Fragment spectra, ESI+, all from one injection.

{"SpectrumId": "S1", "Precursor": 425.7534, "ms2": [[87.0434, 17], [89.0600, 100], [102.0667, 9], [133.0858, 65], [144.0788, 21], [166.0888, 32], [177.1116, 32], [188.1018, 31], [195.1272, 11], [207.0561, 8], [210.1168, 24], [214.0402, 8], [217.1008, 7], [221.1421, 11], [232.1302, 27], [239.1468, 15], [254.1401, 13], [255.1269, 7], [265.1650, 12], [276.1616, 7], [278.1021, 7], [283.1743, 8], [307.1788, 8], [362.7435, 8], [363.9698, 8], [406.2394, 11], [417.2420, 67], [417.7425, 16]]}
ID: By mass alone: 89.0600 C4H9O2+, 87.0434 C4H7O2+. Possible markers: 89.0600 (polyethylene glycol unit). Retention time: 195 s.

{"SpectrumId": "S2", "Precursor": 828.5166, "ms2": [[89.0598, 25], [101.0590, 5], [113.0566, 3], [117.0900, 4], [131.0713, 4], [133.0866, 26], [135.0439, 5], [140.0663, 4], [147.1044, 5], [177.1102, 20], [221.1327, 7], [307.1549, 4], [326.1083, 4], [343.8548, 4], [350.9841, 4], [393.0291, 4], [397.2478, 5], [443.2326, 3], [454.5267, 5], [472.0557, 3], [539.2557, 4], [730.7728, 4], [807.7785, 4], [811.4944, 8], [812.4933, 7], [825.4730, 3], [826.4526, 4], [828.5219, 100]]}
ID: By mass alone: 133.0866 C6H13O3+, 89.0598 C4H9O2+. Possible markers: 133.0866 (polyethylene glycol unit), 89.0598 (polyethylene glycol unit). Retention time: 195 s.

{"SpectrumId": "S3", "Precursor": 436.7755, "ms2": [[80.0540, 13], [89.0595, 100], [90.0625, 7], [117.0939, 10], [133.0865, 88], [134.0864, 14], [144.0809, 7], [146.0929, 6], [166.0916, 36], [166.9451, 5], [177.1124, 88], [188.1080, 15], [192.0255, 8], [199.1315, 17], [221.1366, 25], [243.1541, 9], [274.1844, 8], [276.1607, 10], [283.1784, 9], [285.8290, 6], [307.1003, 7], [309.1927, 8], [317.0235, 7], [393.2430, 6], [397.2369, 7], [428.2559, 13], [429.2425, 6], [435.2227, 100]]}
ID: By mass alone: 144.0809 C10H10N+, 133.0865 C6H13O3+, 89.0595 C4H9O2+. Possible markers: 133.0865 (polyethylene glycol unit), 89.0595 (polyethylene glycol unit). Retention time: 196 s.

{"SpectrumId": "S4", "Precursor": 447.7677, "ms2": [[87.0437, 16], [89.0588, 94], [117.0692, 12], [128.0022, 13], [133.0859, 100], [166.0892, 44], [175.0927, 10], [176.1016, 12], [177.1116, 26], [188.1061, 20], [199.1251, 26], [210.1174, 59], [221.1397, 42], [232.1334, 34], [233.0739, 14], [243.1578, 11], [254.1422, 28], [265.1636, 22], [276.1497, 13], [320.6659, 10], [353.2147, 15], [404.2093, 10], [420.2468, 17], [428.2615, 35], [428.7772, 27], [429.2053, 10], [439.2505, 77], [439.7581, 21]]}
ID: By mass alone: 133.0859 C6H13O3+, 117.0692 C9H9+, 89.0588 C4H9O2+, 87.0437 C4H7O2+. Possible markers: 133.0859 (polyethylene glycol unit), 89.0588 (polyethylene glycol unit). Retention time: 196 s.

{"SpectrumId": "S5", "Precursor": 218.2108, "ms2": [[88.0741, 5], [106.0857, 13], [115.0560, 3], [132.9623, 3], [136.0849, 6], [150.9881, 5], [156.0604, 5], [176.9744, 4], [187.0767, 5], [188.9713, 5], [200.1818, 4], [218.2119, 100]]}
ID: Ion formula C12H28NO2+; adduct and structure open. Retention time: 197 s.

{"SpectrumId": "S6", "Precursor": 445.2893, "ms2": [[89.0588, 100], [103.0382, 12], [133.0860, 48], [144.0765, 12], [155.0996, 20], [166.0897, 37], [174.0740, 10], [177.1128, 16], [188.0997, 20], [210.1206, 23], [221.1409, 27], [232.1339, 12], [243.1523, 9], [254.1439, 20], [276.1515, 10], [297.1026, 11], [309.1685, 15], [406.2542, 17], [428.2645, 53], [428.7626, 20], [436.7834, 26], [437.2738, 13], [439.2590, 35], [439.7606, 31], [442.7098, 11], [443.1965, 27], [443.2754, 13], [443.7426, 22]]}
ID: By mass alone: 133.0860 C6H13O3+, 103.0382 C4H7O3+, 89.0588 C4H9O2+. Possible markers: 133.0860 (polyethylene glycol unit), 89.0588 (polyethylene glycol unit). Retention time: 198 s.

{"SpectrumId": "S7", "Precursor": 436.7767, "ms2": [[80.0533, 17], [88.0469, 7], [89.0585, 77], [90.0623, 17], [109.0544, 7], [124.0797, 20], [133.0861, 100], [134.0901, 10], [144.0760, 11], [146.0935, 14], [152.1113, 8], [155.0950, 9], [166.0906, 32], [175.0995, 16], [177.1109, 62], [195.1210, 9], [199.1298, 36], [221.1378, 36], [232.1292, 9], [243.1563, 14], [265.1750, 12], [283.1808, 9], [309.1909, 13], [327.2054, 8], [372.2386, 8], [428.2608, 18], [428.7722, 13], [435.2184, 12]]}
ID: By mass alone: 144.0760 C5H10N3O2+, 133.0861 C6H13O3+, 89.0585 C4H9O2+. Possible markers: 133.0861 (polyethylene glycol unit), 89.0585 (polyethylene glycol unit). Retention time: 198 s.

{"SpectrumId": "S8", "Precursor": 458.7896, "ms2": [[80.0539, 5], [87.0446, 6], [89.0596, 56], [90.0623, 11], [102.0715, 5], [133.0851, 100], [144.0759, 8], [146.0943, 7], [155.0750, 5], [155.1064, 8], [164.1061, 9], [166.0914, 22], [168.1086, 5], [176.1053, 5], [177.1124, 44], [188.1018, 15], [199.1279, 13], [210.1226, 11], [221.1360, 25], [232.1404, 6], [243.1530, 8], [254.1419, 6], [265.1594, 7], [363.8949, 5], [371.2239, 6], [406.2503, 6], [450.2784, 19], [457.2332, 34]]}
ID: By mass alone: 144.0759 C5H10N3O2+, 89.0596 C4H9O2+, 87.0446 C4H7O2+. Possible markers: 89.0596 (polyethylene glycol unit). Retention time: 200 s.

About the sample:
Sample origin: Homo sapiens
MS platform: maXis
Preparation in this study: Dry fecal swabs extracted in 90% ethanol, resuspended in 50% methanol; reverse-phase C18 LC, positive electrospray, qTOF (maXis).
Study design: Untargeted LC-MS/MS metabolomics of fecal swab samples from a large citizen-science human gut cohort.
Material: feces
Extract: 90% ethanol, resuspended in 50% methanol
Clinical group: unhealthy (not otherwise specified)
Project: AmericanGut3K dataset
Tags: Fecal
